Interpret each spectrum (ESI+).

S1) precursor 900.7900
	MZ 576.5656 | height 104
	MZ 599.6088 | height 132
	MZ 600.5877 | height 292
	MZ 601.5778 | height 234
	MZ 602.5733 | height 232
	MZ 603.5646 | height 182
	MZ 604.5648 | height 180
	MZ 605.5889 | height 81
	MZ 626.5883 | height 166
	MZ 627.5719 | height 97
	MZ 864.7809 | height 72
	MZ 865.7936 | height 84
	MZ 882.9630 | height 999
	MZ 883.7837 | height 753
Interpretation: Best ion formula, uncertain: C57H104NO6+. What was isolated is the M+2 isotope of that ion. Retention time: 1636 s.

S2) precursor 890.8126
	MZ 577.5450 | height 166
	MZ 589.6788 | height 186
	MZ 591.5564 | height 999
	MZ 593.5167 | height 142
	MZ 603.5463 | height 566
	MZ 605.5164 | height 87
	MZ 617.5344 | height 201 | ion C39H71NO4+•
	MZ 873.7386 | height 134
Interpretation: The ion is C56H108NO6+. Likely class: Glycerolipids. A better scan would help confirm this. Retention time: 1697 s.

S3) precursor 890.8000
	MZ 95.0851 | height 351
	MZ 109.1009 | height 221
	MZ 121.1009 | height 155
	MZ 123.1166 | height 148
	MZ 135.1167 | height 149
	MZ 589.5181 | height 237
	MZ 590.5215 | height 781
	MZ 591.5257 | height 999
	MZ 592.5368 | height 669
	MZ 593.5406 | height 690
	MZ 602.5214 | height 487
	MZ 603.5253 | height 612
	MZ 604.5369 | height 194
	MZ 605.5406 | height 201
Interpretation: Fragments with one fitting formula: 135.1167 C10H15+, 123.1166 C9H15+, 121.1009 C9H13+, 109.1009 C8H13+, 95.0851 C7H11+. No confident formula. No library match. Retention time: 1666 s.

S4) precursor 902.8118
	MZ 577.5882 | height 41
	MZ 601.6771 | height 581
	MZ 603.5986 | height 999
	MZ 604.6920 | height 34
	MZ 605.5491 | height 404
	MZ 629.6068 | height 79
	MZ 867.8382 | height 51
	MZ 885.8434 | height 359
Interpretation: The ion is C57H108NO6+. A better scan would help confirm this. Retention time: 1685 s.

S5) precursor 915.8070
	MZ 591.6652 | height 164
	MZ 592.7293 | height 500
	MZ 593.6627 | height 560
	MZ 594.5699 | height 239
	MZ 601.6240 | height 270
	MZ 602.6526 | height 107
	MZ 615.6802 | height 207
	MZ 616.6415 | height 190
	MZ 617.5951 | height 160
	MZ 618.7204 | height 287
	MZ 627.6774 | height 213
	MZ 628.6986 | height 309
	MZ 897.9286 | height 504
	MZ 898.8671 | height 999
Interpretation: Best ion formula, uncertain: C57H107N2O6+. Another ion of the same compound would help confirm this. Retention time: 1660 s.

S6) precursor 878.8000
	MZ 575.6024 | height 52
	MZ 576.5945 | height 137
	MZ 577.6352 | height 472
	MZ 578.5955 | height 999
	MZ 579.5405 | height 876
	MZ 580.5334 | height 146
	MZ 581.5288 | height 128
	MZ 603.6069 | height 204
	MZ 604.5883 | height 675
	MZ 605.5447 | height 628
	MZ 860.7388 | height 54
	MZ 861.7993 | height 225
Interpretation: Best ion formula, uncertain: C55H106NO6+. What was isolated is the M+2 isotope of that ion. Retention time: 1683 s.

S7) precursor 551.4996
	MZ 95.0851 | height 316 | ion C7H11+
	MZ 97.1008 | height 99 | ion C7H13+
	MZ 109.1009 | height 235 | ion C8H13+
	MZ 111.1166 | height 40 | ion C8H15+
	MZ 123.1166 | height 148 | ion C9H15+
	MZ 125.1323 | height 25 | ion C9H17+
	MZ 137.1323 | height 78 | ion C10H17+
	MZ 151.1479 | height 34 | ion C11H19+
	MZ 165.1634 | height 24 | ion C12H21+
	MZ 179.1791 | height 10
	MZ 221.2262 | height 46 | ion C16H29+
	MZ 239.2365 | height 240 | ion C16H31O+
	MZ 240.2399 | height 11
	MZ 551.5023 | height 999 | ion precursor
Interpretation: The ion is C35H67O4+. Likely class: Glycerolipids. Retention time: 1678 s.

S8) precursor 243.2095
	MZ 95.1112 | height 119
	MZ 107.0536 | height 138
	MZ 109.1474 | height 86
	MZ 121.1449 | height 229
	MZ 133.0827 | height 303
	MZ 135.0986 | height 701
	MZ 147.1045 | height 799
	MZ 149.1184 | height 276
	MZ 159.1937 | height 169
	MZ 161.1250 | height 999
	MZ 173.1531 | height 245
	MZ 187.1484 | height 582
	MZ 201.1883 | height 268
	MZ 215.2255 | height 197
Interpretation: The ion is C18H27+. A better scan would help confirm this. Some main peaks are unassigned, so the spectrum may be mixed. Retention time: 1698 s.

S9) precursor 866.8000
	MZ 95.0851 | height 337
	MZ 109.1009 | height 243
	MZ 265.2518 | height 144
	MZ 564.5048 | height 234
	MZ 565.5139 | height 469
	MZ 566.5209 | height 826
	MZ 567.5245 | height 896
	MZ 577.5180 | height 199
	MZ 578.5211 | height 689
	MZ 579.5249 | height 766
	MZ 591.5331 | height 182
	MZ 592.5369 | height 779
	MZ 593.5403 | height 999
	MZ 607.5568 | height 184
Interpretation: Fragments with one fitting formula: 109.1009 C8H13+, 95.0851 C7H11+. No confident formula. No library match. Retention time: 1692 s.

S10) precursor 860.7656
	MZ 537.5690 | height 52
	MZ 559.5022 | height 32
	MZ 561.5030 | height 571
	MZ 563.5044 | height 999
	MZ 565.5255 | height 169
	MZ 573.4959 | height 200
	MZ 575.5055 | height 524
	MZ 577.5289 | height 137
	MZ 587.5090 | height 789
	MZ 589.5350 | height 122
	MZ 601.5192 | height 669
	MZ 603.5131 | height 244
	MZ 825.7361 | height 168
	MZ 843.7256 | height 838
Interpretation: The ion is C54H102NO6+. Retention time: 1645 s.

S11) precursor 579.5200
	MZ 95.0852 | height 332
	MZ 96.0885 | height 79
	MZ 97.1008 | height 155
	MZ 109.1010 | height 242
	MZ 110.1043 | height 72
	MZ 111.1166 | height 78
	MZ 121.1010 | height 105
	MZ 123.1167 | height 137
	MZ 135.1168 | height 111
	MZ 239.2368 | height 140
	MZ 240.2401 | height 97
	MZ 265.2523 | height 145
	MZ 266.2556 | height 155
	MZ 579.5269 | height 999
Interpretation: Fragments with one fitting formula: 135.1168 C10H15+, 123.1167 C9H15+, 121.1010 C9H13+, 111.1166 C8H15+, 109.1010 C8H13+, 97.1008 C7H13+, 95.0852 C7H11+. Tentative formulas, best first: C39H67N2O+ (score 0.19, explains 70%). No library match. Retention time: 1680 s.

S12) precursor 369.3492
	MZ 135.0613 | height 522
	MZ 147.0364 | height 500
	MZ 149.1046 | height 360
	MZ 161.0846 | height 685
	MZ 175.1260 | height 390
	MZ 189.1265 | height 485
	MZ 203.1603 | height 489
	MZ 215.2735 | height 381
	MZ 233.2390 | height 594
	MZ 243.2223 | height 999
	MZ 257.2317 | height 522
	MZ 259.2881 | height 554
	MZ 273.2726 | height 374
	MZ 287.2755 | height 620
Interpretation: Best ion formula, uncertain: C27H45+. A better scan would help confirm this. Some main peaks are unassigned, so the spectrum may be mixed. Retention time: 1664 s.

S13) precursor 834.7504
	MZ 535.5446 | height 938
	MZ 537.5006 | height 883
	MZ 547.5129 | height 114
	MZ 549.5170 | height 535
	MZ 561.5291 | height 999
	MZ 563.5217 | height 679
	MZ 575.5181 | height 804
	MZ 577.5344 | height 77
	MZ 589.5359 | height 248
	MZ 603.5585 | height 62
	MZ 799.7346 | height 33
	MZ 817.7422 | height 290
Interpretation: Best ion formula, uncertain: C52H100NO6+. A better scan would help confirm this. Retention time: 1634 s.

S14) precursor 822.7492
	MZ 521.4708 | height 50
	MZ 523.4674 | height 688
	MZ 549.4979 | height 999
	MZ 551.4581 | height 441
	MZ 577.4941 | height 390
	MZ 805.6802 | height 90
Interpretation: Best ion formula, uncertain: C51H100NO6+. Retention time: 1658 s.

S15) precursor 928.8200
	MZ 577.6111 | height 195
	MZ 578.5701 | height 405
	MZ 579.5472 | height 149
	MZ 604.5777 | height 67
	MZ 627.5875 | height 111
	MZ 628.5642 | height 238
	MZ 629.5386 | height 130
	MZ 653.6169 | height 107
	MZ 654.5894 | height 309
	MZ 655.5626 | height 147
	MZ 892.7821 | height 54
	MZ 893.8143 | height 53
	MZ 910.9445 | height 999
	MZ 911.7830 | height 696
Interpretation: Best ion formula, uncertain: C59H108NO6+. What was isolated is the M+2 isotope of that ion. Retention time: 1666 s.

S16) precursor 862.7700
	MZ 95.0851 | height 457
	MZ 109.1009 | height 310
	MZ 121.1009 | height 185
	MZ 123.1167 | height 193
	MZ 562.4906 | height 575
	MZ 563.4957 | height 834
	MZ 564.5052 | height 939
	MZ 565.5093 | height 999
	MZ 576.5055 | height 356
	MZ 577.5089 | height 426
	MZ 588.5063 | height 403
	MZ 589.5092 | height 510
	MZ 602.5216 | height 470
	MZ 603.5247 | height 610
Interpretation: Best ion formula, uncertain: C54H102NO6+. What was isolated is the M+2 isotope of that ion. Retention time: 1638 s.

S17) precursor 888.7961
	MZ 575.5760 | height 71 | ion C39H75O2+
	MZ 589.6285 | height 999 | ion C41H81O+
	MZ 591.5542 | height 411
	MZ 601.6143 | height 484
	MZ 603.5486 | height 402
	MZ 615.5903 | height 102 | ion C38H79O5+
	MZ 853.8223 | height 50
	MZ 871.8406 | height 405
Interpretation: Best ion formula, uncertain: C56H106NO6+. Retention time: 1664 s.

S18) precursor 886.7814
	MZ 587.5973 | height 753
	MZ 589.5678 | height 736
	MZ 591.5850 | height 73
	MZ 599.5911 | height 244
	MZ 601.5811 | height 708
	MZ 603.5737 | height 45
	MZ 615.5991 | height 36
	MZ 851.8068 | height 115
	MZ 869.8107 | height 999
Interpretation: Best ion formula, uncertain: C56H104NO6+. A better scan would help confirm this. Retention time: 1638 s.

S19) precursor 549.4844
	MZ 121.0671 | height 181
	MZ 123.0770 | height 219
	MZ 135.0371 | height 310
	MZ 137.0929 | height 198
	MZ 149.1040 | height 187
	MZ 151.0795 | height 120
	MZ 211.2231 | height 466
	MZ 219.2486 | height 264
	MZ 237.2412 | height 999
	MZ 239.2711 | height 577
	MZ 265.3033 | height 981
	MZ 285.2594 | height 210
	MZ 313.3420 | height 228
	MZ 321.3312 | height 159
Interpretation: The ion is C35H65O4+. A better scan would help confirm this. Retention time: 1649 s.

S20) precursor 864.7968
	MZ 563.7134 | height 115
	MZ 565.5770 | height 999
	MZ 577.5920 | height 618 | ion C39H77O2+
	MZ 591.5820 | height 824
	MZ 605.6019 | height 75
	MZ 847.8132 | height 92
Interpretation: The ion is C54H106NO6+. Likely class: Glycerolipids. A better scan would help confirm this. Retention time: 1687 s.

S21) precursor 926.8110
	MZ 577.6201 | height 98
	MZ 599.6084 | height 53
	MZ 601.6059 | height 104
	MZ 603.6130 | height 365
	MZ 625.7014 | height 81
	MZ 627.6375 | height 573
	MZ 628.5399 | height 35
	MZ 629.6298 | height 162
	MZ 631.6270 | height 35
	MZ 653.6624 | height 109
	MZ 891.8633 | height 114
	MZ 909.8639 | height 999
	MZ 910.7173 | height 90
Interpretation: Best ion formula, uncertain: C59H108NO6+. Retention time: 1660 s.

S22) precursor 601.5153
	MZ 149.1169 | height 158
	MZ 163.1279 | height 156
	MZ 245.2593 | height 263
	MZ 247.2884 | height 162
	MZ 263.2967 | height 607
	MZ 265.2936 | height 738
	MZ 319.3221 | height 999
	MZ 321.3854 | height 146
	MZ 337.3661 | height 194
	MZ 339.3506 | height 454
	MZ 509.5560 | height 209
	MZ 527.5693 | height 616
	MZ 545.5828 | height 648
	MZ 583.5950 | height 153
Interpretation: Best ion formula, uncertain: C39H69O4+. A better scan would help confirm this. Some main peaks are unassigned, so the spectrum may be mixed. Retention time: 1654 s.

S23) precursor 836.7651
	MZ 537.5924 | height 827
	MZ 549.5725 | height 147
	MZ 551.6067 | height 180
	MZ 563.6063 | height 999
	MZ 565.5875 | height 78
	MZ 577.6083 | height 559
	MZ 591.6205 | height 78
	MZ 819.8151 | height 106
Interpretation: Best ion formula, uncertain: C52H102NO6+. A better scan would help confirm this. Retention time: 1663 s.

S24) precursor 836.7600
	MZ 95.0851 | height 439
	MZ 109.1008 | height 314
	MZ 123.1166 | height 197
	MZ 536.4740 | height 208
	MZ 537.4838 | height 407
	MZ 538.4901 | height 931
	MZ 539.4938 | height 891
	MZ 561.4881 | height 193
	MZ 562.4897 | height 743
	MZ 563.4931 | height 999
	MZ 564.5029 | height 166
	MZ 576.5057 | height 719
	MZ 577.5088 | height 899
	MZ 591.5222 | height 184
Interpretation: Fragments with one fitting formula: 123.1166 C9H15+, 109.1008 C8H13+, 95.0851 C7H11+. No confident formula. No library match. Retention time: 1641 s.

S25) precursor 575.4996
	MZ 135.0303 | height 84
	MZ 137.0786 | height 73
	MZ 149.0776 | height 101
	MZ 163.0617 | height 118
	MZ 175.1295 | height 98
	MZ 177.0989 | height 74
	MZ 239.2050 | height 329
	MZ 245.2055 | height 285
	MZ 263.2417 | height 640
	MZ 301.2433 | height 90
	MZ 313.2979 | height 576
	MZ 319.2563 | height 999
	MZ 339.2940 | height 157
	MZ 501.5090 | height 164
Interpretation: The ion is C37H67O4+. A better scan would help confirm this. Some main peaks are unassigned, so the spectrum may be mixed. Retention time: 1660 s.

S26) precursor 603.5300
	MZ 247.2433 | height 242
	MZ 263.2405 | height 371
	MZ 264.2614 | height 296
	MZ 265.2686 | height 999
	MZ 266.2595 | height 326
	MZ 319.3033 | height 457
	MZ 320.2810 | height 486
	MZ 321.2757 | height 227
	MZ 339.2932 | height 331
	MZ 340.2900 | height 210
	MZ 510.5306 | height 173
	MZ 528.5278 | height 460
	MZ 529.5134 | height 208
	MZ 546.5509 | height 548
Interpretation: Best ion formula, uncertain: C39H71O4+. A better scan would help confirm this. Retention time: 1656 s.

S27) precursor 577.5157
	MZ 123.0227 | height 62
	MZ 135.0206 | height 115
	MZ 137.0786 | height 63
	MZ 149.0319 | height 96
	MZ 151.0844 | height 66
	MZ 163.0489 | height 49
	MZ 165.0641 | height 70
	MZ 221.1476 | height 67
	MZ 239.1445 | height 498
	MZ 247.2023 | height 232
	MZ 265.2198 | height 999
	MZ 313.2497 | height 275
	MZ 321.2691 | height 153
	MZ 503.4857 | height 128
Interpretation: Best ion formula, uncertain: C37H69O4+. A better scan would help confirm this. Retention time: 1683 s.

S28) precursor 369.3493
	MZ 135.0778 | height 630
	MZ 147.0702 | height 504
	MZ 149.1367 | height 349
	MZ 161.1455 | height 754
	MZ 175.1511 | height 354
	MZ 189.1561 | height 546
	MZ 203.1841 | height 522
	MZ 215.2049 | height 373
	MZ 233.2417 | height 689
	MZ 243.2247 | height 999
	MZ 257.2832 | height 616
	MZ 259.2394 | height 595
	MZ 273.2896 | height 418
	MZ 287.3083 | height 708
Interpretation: Best ion formula, uncertain: C27H45+. A better scan would help confirm this. Some main peaks are unassigned, so the spectrum may be mixed. Retention time: 1699 s.

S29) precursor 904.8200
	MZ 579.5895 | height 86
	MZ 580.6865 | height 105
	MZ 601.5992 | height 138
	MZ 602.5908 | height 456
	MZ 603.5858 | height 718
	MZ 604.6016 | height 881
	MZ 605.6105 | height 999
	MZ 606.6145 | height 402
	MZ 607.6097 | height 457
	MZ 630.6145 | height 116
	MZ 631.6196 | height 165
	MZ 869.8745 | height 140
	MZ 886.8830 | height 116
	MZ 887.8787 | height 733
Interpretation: Best ion formula, uncertain: C57H108NO6+. What was isolated is the M+2 isotope of that ion. Retention time: 1693 s.

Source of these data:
Source: Homo sapiens
Mass spectrometer: LTQ Velos ETD
Study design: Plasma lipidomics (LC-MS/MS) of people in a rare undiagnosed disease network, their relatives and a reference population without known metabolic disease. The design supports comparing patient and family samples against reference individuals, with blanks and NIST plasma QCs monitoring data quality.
Sample metadata: method: LC-MS/MS lipidomics positive mode; clinical group: undiagnosed disease network participant (proband or relative); material: blood plasma
Dataset: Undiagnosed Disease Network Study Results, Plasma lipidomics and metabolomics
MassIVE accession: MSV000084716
